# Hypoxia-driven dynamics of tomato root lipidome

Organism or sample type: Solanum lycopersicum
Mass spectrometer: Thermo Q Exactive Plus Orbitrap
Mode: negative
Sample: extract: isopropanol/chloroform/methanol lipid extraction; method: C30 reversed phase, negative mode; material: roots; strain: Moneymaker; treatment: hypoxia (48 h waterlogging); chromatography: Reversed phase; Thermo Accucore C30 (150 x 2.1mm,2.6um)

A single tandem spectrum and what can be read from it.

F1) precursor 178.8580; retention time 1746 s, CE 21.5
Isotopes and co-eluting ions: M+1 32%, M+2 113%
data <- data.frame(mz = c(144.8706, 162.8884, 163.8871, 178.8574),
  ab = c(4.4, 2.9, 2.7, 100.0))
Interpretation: Reads as inorganic or metal-containing ion. (p = 0.80)
